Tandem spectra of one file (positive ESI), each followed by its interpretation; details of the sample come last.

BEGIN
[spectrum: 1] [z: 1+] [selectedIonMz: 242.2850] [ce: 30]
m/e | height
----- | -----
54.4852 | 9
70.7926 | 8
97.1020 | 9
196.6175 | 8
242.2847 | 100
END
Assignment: The ion is C16H36N+. A better scan would help confirm this. Retention 5.1 min.

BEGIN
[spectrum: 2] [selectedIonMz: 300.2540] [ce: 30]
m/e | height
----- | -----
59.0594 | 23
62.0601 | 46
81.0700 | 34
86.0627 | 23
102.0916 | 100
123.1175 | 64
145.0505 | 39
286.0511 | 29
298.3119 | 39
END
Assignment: Ion formula probably C17H34NO3+. Retention 5.0 min.
Peak assignments: m/z 81.0700 C6H9+; m/z 123.1175 C9H15+

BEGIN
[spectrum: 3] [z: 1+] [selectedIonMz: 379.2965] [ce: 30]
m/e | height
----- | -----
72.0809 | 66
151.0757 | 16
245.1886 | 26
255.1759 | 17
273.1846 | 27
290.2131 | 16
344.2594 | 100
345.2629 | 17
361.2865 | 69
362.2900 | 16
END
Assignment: Ion C22H39N2O3+, likely [M+H]+ of C22H38N2O3; structure open. Retention 4.8 min.
Peak assignments: m/z 72.0809 C4H10N+; m/z 151.0757 C9H11O2+; m/z 290.2131 C18H28NO2+; m/z 344.2594 C22H34NO2+; m/z 361.2865 C22H37N2O2+

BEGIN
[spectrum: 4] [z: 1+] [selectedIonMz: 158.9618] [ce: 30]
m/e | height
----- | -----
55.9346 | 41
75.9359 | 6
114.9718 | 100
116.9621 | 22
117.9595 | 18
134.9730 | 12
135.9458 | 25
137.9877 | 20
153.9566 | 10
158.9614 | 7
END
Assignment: Likely inorganic or metal-containing ion. Retention 5.1 min.

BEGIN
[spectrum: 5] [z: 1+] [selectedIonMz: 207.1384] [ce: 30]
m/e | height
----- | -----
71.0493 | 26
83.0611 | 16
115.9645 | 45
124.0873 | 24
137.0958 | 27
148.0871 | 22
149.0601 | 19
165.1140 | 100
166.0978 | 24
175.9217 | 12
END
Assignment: Ion formula probably C13H19O2+. The call may need more than this one scan. The spectrum may be mixed. Retention 5.0 min.

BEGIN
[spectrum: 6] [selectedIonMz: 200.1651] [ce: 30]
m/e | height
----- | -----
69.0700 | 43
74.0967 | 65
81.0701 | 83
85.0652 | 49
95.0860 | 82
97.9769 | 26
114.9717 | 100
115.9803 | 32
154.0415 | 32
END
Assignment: The ion is C11H22NO2+. The spectrum may be mixed. Retention 4.8 min.
Peak assignments: m/z 69.0700 C5H9+; m/z 81.0701 C6H9+; m/z 85.0652 C5H9O+; m/z 95.0860 C7H11+

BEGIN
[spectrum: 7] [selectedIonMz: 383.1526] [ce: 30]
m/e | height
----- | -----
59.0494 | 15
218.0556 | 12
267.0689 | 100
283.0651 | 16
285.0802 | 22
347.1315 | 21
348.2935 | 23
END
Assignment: Precursor loses 2 H2O to 347.1315. Small ions: 59.0494 C3H7O+. Retention 4.9 min.

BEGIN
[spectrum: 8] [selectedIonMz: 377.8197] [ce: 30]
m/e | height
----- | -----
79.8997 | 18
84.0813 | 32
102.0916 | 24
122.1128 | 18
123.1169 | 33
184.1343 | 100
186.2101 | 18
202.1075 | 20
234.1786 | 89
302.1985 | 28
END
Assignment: Small ions: 123.1169 C9H15+, 102.0916 C5H12NO+, 84.0813 C5H10N+. Retention 4.9 min.

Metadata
MS platform: Thermo Orbitrap Exploris 120
Group: thermophile
Strain: isolate DR1
Treatment: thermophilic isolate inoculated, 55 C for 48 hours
Material: sterilized milk culture
Method: positive ion mode
Run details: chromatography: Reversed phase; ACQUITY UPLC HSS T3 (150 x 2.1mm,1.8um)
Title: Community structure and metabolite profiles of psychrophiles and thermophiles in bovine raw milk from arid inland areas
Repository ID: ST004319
